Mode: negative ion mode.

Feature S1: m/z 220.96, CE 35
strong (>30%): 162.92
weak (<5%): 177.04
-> Tentative composition C8H5Cl2O3-. The selected precursor is its M+2 isotope peak. Observed at 32.2 min.

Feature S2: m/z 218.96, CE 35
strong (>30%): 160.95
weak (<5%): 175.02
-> Tentative composition C8H5Cl2O3-. This scan alone may not settle the call. Observed at 32.3 min.

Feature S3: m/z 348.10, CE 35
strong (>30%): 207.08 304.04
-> Tentative composition C16H18N3O4S-. This scan alone may not settle the call. Observed at 32.3 min.

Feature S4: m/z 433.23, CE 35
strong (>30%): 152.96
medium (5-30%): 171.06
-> A weak lead: LPA 18:2, C21H39O7P, [M-H]-. This scan alone may not settle the call. Observed at 32.3 min.

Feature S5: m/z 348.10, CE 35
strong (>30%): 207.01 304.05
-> Tentatively Ampicillin, CC1(C)SC2C(NC(=O)C(N)c3ccccc3)C(=O)N2C1C(=O)O or a related isomer (C16H19N3O4S, [M-H]-). This scan alone may not settle the call. Observed at 32.3 min.
Structure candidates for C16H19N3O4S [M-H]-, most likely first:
Ampicillin, CC1(C)SC2C(NC(=O)C(N)c3ccccc3)C(=O)N2C1C(=O)O (0.68)
Penicillin T, CC1(C)SC2C(NC(=O)Cc3ccc(N)cc3)C(=O)N2C1C(=O)O (0.03)
something else (0.29)

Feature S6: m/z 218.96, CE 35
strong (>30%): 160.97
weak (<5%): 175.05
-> Tentative composition C8H5Cl2O3-. Observed at 32.3 min.

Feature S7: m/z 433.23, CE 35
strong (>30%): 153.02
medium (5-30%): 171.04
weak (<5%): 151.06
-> Tentative composition C21H38O7P-. This scan alone may not settle the call. Observed at 32.3 min.

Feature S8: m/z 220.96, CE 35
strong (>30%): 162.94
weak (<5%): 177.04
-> Composition C8H5Cl2O3-; not identified further. The selected precursor is its M+2 isotope peak. Observed at 32.3 min.

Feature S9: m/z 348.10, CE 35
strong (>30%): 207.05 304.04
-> Tentatively Ampicillin, CC1(C)SC2C(NC(=O)C(N)c3ccccc3)C(=O)N2C1C(=O)O or a related isomer (C16H19N3O4S, [M-H]-). This scan alone may not settle the call. Observed at 32.3 min.
Structure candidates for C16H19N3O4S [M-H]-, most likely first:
Ampicillin, CC1(C)SC2C(NC(=O)C(N)c3ccccc3)C(=O)N2C1C(=O)O (0.68)
Penicillin T, CC1(C)SC2C(NC(=O)Cc3ccc(N)cc3)C(=O)N2C1C(=O)O (0.03)
something else (0.29)

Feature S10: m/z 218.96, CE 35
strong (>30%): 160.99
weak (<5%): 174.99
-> Tentative composition C8H5Cl2O3-. This scan alone may not settle the call. Observed at 32.3 min.

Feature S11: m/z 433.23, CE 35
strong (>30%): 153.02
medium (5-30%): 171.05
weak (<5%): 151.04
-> Tentative composition C21H38O7P-. This scan alone may not settle the call. Observed at 32.3 min.

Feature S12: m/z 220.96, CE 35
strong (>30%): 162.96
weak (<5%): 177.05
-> Composition C8H5Cl2O3-; not identified further. The selected precursor is its M+2 isotope peak. Observed at 32.3 min.

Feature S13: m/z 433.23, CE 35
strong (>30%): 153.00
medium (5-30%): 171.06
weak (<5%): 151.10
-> Tentative composition C21H38O7P-. This scan alone may not settle the call. Observed at 32.3 min.

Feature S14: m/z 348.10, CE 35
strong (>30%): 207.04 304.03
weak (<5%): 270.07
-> Tentatively Ampicillin, CC1(C)SC2C(NC(=O)C(N)c3ccccc3)C(=O)N2C1C(=O)O or a related isomer (C16H19N3O4S, [M-H]-). This scan alone may not settle the call. Observed at 32.4 min.
Structure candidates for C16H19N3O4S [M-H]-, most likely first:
Ampicillin, CC1(C)SC2C(NC(=O)C(N)c3ccccc3)C(=O)N2C1C(=O)O (0.68)
Penicillin T, CC1(C)SC2C(NC(=O)Cc3ccc(N)cc3)C(=O)N2C1C(=O)O (0.03)
something else (0.29)

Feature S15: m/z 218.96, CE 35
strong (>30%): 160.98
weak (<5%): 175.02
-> Tentative composition C8H5Cl2O3-. Observed at 32.4 min.

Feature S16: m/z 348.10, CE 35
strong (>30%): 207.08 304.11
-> Tentatively Ampicillin, CC1(C)SC2C(NC(=O)C(N)c3ccccc3)C(=O)N2C1C(=O)O or a related isomer (C16H19N3O4S, [M-H]-). This scan alone may not settle the call. Observed at 32.4 min.
Structure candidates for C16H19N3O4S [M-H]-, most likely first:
Ampicillin, CC1(C)SC2C(NC(=O)C(N)c3ccccc3)C(=O)N2C1C(=O)O (0.68)
Penicillin T, CC1(C)SC2C(NC(=O)Cc3ccc(N)cc3)C(=O)N2C1C(=O)O (0.03)
something else (0.29)

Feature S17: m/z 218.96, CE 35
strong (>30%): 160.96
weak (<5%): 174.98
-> Tentative composition C8H5Cl2O3-. Observed at 32.4 min.

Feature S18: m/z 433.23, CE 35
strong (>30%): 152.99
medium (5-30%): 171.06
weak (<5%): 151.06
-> Tentative composition C21H38O7P-. This scan alone may not settle the call. Observed at 32.4 min.

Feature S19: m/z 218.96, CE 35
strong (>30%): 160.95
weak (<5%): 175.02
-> Tentative composition C8H5Cl2O3-. Observed at 32.4 min.

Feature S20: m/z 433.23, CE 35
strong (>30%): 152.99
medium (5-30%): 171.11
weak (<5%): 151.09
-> Likely the lipid LPA 18:2 (C21H39O7P, [M-H]-). Observed at 32.4 min.

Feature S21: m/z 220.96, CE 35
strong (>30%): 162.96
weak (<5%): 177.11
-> Composition C8H5Cl2O3-; not identified further. The selected precursor is its M+2 isotope peak. Observed at 32.4 min.

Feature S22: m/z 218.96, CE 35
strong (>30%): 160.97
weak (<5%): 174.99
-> Tentative composition C8H5Cl2O3-. Observed at 32.4 min.

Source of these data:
Listed for the study as a whole: Jatropha curcas, blank sample
Instrument: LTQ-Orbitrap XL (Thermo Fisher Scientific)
Sample: organism: Jatropha curcas; dev stage: stage 4; tissue: fruit; isolate: KDRI2022_SE15_JC0004
Study: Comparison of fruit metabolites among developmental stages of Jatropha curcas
